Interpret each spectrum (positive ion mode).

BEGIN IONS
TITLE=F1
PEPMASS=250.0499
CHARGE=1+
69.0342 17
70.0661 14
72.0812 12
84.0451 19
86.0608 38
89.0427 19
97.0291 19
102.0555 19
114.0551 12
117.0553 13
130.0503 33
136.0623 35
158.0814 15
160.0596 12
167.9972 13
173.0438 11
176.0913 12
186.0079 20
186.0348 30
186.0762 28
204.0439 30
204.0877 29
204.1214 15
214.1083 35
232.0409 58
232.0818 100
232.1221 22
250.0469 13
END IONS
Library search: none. No confident formula. Mass differences fit H2O to 232.0409, CH2O2 + H2O to 186.0348. By mass alone: 158.0814 C7H12NO3+, 136.0623 C5H6N5+, 130.0503 C5H8NO3+, 117.0553 C5H9O3+, 114.0551 C5H8NO2+, 102.0555 C4H8NO2+, 97.0291 C5H5O2+, 86.0608 C4H8NO+, 84.0451 C4H6NO+, 72.0812 C4H10N+, 69.0342 C4H5O+. Commonly read as 136.0623 (protonated adenine), 84.0451 (glutamate or glutamine fragment), though other structures fit. Eluted at 3.1 min.

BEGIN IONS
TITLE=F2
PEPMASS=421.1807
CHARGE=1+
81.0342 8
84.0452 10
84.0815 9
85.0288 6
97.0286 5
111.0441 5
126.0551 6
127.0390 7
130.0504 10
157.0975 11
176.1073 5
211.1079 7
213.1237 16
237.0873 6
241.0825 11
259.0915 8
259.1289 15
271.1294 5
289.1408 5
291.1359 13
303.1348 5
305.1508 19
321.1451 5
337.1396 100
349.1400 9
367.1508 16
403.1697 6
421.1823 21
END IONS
Likely formula C17H28N2O10 ([M+H]+, ion C17H29N2O10+). Eluted at 3.1 min.

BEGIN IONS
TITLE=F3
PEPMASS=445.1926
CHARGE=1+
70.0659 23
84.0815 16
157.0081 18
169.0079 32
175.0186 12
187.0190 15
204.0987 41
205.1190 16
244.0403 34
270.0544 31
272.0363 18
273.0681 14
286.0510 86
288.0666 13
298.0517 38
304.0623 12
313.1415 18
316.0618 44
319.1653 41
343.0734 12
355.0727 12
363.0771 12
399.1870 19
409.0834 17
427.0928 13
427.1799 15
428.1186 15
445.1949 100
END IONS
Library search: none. No confident formula. By mass alone: 84.0815 C5H10N+, 70.0659 C4H8N+. Commonly read as 84.0815 (lysine or pipecolate immonium), 70.0659 (proline immonium), though other structures fit. Eluted at 3.1 min.

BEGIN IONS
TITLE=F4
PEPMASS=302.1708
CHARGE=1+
70.0659 91 C4H8N+
72.0815 9 C4H10N+
84.0451 4
85.0291 4 C4H5O2+
97.0289 4
116.0711 4 C5H10NO2+
122.0605 8 C7H8NO+
128.0710 26 C6H10NO2+
134.0453 5 C4H8NO4+
140.0346 19 C6H6NO3+
140.0709 17 C7H10NO2+
158.0928 8 C6H12N3O2+
169.1340 100 C9H17N2O+
170.0815 4 C8H12NO3+
194.0805 3
196.0719 4
197.1289 27 C10H17N2O2+
205.1185 8 C8H17N2O4+
238.1198 6 C11H16N3O3+
254.1174 3
256.1299 24 C11H18N3O4+
257.1131 19
266.1111 4
274.1300 3
284.0763 5
284.1203 16
284.1532 4
285.1078 5
END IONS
Tentatively Pro-Val-Ser, CC(C)C(NC(=O)C1CCCN1)C(=O)NC(CO)C(=O)O or a related isomer (C13H23N3O5, [M+H]+). Eluted at 3.1 min.
Possible structures for C13H23N3O5 [M+H]+ (probability): Pro-Val-Ser, CC(C)C(NC(=O)C1CCCN1)C(=O)NC(CO)C(=O)O: 37%; other: 63%

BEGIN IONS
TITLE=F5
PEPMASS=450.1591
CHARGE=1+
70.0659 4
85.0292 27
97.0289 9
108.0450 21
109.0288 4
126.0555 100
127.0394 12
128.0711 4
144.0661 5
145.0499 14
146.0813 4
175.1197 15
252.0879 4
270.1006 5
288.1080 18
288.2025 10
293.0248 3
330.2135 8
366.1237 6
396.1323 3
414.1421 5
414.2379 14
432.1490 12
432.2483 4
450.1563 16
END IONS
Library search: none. No confident formula. Mass differences fit C6H10O5 to 288.1080, C12H20O10 to 126.0555. By mass alone: 145.0499 C6H9O4+, 127.0394 C6H7O3+, 126.0555 C6H8NO2+, 108.0450 C6H6NO+, 97.0289 C5H5O2+, 85.0292 C4H5O2+. Eluted at 3.1 min.

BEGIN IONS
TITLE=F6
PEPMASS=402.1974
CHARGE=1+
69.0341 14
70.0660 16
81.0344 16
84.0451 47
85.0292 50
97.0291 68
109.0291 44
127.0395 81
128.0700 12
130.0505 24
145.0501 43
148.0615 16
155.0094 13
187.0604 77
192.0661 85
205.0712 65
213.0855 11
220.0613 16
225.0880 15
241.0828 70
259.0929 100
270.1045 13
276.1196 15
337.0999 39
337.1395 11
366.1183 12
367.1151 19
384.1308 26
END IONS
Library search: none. No confident formula. By mass alone: 148.0615 C5H10NO4+, 145.0501 C6H9O4+, 130.0505 C5H8NO3+, 127.0395 C6H7O3+, 109.0291 C6H5O2+, 97.0291 C5H5O2+, 85.0292 C4H5O2+, 84.0451 C4H6NO+, 81.0344 C5H5O+, 70.0660 C4H8N+, 69.0341 C4H5O+. Commonly read as 84.0451 (glutamate or glutamine fragment), 70.0660 (proline immonium), though other structures fit. Eluted at 3.1 min.

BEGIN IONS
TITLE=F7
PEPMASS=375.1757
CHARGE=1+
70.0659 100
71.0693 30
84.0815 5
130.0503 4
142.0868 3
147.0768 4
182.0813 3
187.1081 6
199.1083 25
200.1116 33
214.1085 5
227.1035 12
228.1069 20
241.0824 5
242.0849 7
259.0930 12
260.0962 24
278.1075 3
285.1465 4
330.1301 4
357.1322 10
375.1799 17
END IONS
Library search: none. Tentative formulas, best first: C17H31N2O3S2+ 0.12. By mass alone: 70.0659 C4H8N+. Commonly read as 70.0659 (proline immonium), though other structures fit. Eluted at 3.1 min.

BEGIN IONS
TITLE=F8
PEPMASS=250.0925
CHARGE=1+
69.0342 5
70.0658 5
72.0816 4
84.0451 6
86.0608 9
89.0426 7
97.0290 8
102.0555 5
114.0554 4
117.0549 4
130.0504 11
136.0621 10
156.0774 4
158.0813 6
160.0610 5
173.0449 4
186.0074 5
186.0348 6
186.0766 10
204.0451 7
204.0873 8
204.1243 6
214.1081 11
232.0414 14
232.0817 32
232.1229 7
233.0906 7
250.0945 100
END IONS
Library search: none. No confident formula. Mass differences fit CH2O2 to 204.0873, CH2O2 + H2O to 186.0766. By mass alone: 160.0610 C6H10NO4+, 158.0813 C7H12NO3+, 156.0774 C6H10N3O2+, 136.0621 C5H6N5+, 130.0504 C5H8NO3+, 117.0549 C5H9O3+, 114.0554 C5H8NO2+, 102.0555 C4H8NO2+, 97.0290 C5H5O2+, 86.0608 C4H8NO+, 84.0451 C4H6NO+, 70.0658 C4H8N+, 69.0342 C4H5O+. Commonly read as 136.0621 (protonated adenine), 84.0451 (glutamate or glutamine fragment), 70.0658 (proline immonium), though other structures fit. Eluted at 3.1 min.

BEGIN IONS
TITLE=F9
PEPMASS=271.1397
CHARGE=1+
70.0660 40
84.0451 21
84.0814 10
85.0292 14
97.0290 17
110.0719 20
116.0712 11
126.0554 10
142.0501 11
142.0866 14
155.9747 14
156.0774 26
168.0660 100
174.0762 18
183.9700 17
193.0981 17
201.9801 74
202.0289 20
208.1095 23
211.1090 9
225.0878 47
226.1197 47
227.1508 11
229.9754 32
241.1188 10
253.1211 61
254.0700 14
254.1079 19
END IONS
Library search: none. No confident formula. Mass differences fit CO2 to 227.1508, CH3NO to 226.1197. By mass alone: 168.0660 C8H10NO3+, 156.0774 C6H10N3O2+, 142.0866 C7H12NO2+, 142.0501 C6H8NO3+, 126.0554 C6H8NO2+, 116.0712 C5H10NO2+, 110.0719 C5H8N3+, 84.0814 C5H10N+, 84.0451 C4H6NO+. Commonly read as 110.0719 (histidine immonium), 84.0451 (glutamate or glutamine fragment), though other structures fit. Eluted at 3.1 min.

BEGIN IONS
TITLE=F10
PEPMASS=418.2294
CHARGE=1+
70.0660 42 C4H8N+
73.0291 18 C3H5O2+
84.0453 27 C4H6NO+
84.0816 32 C5H10N+
97.0291 46 C5H5O2+
102.0555 16 C4H8NO2+
116.0711 47 C5H10NO2+
127.0396 15 C6H7O3+
128.0707 20 C6H10NO2+
129.1028 100 C6H13N2O+
130.0503 31 C5H8NO3+
130.0867 26 C6H12NO2+
142.0505 18 C6H8NO3+
144.0659 54 C6H10NO3+
147.1132 61 C6H15N2O2+
168.0662 25 C8H10NO3+
195.1132 86 C10H15N2O2+
208.0614 15 C10H10NO4+
213.1240 79 C10H17N2O3+
238.0717 34
241.1183 19 C9H15N5O3+•
256.0818 27 C11H14NO6+
256.1208 21 C15H16N2O2+•
258.1456 63 C11H20N3O4+
286.0933 35 C12H16NO7+
400.1729 71
401.2080 19
418.2314 28 precursor
END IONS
Ion formula probably C17H32N5O7+. Eluted at 3.1 min.

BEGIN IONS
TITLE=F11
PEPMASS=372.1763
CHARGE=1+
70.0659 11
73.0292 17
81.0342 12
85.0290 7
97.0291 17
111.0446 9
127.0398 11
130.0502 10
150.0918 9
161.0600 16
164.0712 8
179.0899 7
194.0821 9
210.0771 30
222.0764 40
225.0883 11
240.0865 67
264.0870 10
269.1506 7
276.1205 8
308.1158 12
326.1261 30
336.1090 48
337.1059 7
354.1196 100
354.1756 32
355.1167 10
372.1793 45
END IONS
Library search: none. No confident formula. By mass alone: 150.0918 C9H12NO+, 130.0502 C5H8NO3+, 127.0398 C6H7O3+, 111.0446 C6H7O2+, 97.0291 C5H5O2+, 85.0290 C4H5O2+, 81.0342 C5H5O+, 73.0292 C3H5O2+, 70.0659 C4H8N+. Eluted at 3.1 min.

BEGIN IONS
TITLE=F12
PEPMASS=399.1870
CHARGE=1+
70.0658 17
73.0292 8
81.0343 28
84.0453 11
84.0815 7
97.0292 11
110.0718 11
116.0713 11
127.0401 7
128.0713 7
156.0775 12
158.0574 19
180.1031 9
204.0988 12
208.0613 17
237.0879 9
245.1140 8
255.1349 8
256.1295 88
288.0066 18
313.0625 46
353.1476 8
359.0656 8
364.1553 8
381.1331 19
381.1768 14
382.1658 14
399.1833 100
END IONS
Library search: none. No confident formula. By mass alone: 156.0775 C6H10N3O2+, 128.0713 C6H10NO2+, 116.0713 C5H10NO2+, 110.0718 C5H8N3+, 97.0292 C5H5O2+, 84.0815 C5H10N+, 84.0453 C4H6NO+, 81.0343 C5H5O+, 73.0292 C3H5O2+, 70.0658 C4H8N+. Commonly read as 70.0658 (proline immonium), though other structures fit. Eluted at 3.1 min.

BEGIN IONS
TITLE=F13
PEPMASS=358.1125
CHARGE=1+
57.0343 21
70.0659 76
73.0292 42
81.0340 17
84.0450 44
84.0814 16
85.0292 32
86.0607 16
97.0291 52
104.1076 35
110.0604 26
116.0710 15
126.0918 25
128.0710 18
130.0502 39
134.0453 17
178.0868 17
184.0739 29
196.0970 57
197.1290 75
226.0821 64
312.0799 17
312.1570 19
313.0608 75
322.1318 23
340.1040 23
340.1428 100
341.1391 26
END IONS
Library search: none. No confident formula. Mass differences fit H2O to 340.1040. By mass alone: 130.0502 C5H8NO3+, 128.0710 C6H10NO2+, 126.0918 C7H12NO+, 116.0710 C5H10NO2+, 110.0604 C6H8NO+, 104.1076 C5H14NO+, 97.0291 C5H5O2+, 86.0607 C4H8NO+, 85.0292 C4H5O2+, 84.0814 C5H10N+, 84.0450 C4H6NO+, 81.0340 C5H5O+, 73.0292 C3H5O2+, 70.0659 C4H8N+. Commonly read as 104.1076 (choline), 84.0814 (lysine or pipecolate immonium), 84.0450 (glutamate or glutamine fragment), though other structures fit. Eluted at 3.1 min.

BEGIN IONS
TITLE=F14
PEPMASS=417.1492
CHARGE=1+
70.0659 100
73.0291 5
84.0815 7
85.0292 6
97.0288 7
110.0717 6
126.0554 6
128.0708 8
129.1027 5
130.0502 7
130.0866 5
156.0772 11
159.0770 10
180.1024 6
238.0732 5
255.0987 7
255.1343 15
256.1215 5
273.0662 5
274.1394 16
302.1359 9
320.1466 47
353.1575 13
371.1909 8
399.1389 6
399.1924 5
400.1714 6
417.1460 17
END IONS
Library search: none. No confident formula. By mass alone: 159.0770 C6H11N2O3+, 156.0772 C6H10N3O2+, 130.0866 C6H12NO2+, 130.0502 C5H8NO3+, 129.1027 C6H13N2O+, 128.0708 C6H10NO2+, 126.0554 C6H8NO2+, 110.0717 C5H8N3+, 97.0288 C5H5O2+, 85.0292 C4H5O2+, 84.0815 C5H10N+, 73.0291 C3H5O2+, 70.0659 C4H8N+. Commonly read as 70.0659 (proline immonium), though other structures fit. Eluted at 3.1 min.

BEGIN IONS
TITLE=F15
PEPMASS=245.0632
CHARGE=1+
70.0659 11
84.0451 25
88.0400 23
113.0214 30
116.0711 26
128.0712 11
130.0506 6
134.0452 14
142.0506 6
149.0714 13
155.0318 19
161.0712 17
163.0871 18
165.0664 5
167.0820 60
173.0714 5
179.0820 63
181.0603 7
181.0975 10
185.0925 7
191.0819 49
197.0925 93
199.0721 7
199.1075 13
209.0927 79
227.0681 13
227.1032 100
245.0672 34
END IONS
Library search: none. No confident formula. Mass differences fit C5H8O4 to 113.0214. Eluted at 3.1 min.

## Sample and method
Source given for the study: cereal vinegar sediment (food)
Acquired on: Q Exactive HF-X
Preparation in this study: 100 mg sediment extracted with 80% methanol containing 2-chlorophenylalanine, bead grinding, ultrasonication, centrifugation, 0.22 um filtration. Vanquish UHPLC, HSS T3 column, Q Exactive HF-X, positive mode, DDA HCD.
Sample metadata: extract: 80% methanol; method: positive mode, HSS T3, Q Exactive HF-X; material: cereal vinegar sediment
Study: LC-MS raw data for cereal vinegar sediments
